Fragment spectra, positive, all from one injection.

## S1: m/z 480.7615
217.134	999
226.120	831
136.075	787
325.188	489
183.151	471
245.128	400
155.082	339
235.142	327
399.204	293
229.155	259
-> No confident formula. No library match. Elutes at 4.8 min.

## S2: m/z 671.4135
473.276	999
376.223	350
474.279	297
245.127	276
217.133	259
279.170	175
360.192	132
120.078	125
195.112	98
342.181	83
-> [M+H]+ of C35H54N6O7; a weak lead is CC(C)CC(NC(=O)C(Cc1ccccc1)NC(=O)C1CCCN1C(=O)C1CCCN1C(=O)C(NC(=O)C(N)C(C)C)C(C)C)C(=O)O or something close to it. Elutes at 4.9 min.
Annotated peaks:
- 195.112 C10H15N2O2+
- 217.133 C13H17N2O+
- 245.127 C14H17N2O2+
- 279.170 C15H23N2O3+
- 473.276 C25H37N4O5+
Candidates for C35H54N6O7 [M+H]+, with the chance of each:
- CC(C)CC(NC(=O)C(Cc1ccccc1)NC(=O)C1CCCN1C(=O)C1CCCN1C(=O)C(NC(=O)C(N)C(C)C)C(C)C)C(=O)O, p=0.58
- CCC(C)C(NC(=O)C(Cc1ccccc1)NC(=O)C1CCCN1C(=O)C1CCCN1C(=O)C(NC(=O)C(N)C(C)C)C(C)C)C(=O)O (in silico), p=0.05
- other, p=0.37

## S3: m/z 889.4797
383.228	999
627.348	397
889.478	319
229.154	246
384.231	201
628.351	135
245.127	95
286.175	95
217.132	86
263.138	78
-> [M+H]+ of C46H64N8O10; a weak lead is CCC(C)C(NC(=O)C1CCCN1C(=O)CNC(=O)C1CCCN1C(=O)C(Cc1ccccc1)NC(=O)C1CCCN1C(=O)C(Cc1ccc(O)cc1)NC(=O)C(N)C(C)C)C(=O)O or something close to it. Class: Carboxylic acids and derivatives. Elutes at 4.9 min.
Annotated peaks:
- 217.132 C13H17N2O+
- 229.154 C11H21N2O3+
- 245.127 C14H17N2O2+
- 263.138 C14H19N2O3+
- 889.478 precursor
Candidates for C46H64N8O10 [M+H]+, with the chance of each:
- CCC(C)C(NC(=O)C1CCCN1C(=O)CNC(=O)C1CCCN1C(=O)C(Cc1ccccc1)NC(=O)C1CCCN1C(=O)C(Cc1ccc(O)cc1)NC(=O)C(N)C(C)C)C(=O)O, p=0.38
- other, p=0.62

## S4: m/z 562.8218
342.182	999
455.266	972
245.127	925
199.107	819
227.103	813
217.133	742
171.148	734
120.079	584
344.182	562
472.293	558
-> No confident formula. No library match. Elutes at 5.0 min.

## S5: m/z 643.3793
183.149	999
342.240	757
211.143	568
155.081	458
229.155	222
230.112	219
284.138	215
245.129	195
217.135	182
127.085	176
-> [M+H]+ of C33H50N6O7; a weak lead is CCC(C)C(NC(=O)C1CCCN1C(=O)C(Cc1ccccc1)NC(=O)C1CCCN1C(=O)CN)C(=O)NC(CC(C)C)C(=O)O or something close to it. Class: Polypeptides. Elutes at 5.0 min.
Annotated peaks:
- 127.085 C6H11N2O+
- 155.081 C7H11N2O2+
- 183.149 C10H19N2O+
- 211.143 C11H19N2O2+
- 230.112 C9H16N3O4+
- 245.129 C14H17N2O2+
- 284.138 C16H18N3O2+
Candidates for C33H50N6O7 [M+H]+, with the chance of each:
- CCC(C)C(NC(=O)C(NC(=O)C1CCCN1C(=O)C(Cc1ccccc1)NC(=O)C1CCCN1C(=O)CN)C(C)CC)C(=O)O, p=0.09
- CCC(C)C(NC(=O)C1CCCN1C(=O)C(Cc1ccccc1)NC(=O)C1CCCN1C(=O)CN)C(=O)NC(CC(C)C)C(=O)O, p=0.03
- other, p=0.88

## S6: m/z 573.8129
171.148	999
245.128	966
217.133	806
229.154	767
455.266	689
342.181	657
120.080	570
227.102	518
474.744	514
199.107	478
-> No confident formula. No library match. Elutes at 5.0 min.

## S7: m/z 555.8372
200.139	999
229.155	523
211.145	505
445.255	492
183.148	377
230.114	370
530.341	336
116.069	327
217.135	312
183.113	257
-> Low-mass fragments fit 116.069 C5H10NO2+. No confident formula. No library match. Elutes at 5.1 min.

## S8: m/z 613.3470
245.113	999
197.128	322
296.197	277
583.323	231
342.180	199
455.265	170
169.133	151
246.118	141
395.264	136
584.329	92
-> Best ion formula, uncertain: C29H49N4O10+. Elutes at 5.1 min.
Annotated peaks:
- 169.133 C9H17N2O+
- 197.128 C10H17N2O2+
- 245.113 C10H17N2O5+

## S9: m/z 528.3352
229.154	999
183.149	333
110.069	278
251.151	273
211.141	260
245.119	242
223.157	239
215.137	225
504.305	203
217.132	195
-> No confident formula. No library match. Elutes at 5.2 min.

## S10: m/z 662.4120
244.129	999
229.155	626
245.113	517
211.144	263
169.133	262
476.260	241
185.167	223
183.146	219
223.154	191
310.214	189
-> No confident formula. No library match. Elutes at 5.2 min.

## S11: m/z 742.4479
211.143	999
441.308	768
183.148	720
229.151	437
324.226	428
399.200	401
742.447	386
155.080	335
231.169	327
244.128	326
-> [M+H]+ of C38H59N7O8; a weak lead is CCC(C)C(NC(=O)C(NC(=O)C1CCCN1C(=O)C(Cc1ccccc1)NC(=O)C1CCCN1C(=O)CN)C(C)CC)C(=O)NC(C(=O)O)C(C)C or something close to it. Class: Polypeptides. Elutes at 5.2 min.
Annotated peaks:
- 183.148 C10H19N2O+
- 211.143 C11H19N2O2+
- 231.169 C11H23N2O3+
- 324.226 C17H30N3O3+
- 742.447 precursor
Candidates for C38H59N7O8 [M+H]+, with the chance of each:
- CCC(C)C(NC(=O)C(NC(=O)C1CCCN1C(=O)C(Cc1ccccc1)NC(=O)C1CCCN1C(=O)CN)C(C)CC)C(=O)NC(C(=O)O)C(C)C, p=0.23
- CCC(C)C(NC(=O)C1CCCN1C(=O)C(Cc1ccccc1)NC(=O)C1CCCN1C(=O)CN)C(=O)NC(CC(C)C)C(=O)NC(C(=O)O)C(C)C, p=0.16
- other, p=0.61

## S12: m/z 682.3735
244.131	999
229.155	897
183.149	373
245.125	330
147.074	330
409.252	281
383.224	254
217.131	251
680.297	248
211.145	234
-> Low-mass fragments fit 147.074 C5H11N2O3+. No confident formula. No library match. Elutes at 5.2 min.

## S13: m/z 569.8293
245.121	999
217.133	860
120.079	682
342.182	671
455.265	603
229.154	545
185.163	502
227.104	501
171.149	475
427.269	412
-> No confident formula. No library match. Elutes at 5.2 min.

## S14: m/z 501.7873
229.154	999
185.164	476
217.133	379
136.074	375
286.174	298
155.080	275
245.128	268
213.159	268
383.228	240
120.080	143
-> Low-mass fragments fit 120.080 C8H10N+. No confident formula. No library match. Elutes at 5.2 min.

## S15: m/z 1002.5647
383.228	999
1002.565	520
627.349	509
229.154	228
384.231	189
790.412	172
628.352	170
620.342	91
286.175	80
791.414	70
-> C52H76N9O11+; most likely C52H75N9O11 as [M+H]+. No structure assigned. Elutes at 5.2 min.
Annotated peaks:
- 229.154 C11H21N2O3+
- 1002.565 precursor

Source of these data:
Species: Staphylococcus aureus
Mass spectrometer: impact
This injection: strain: D592; medium: CA-MHB; method: positive polarity, MS2; time: 2.25 h
Project: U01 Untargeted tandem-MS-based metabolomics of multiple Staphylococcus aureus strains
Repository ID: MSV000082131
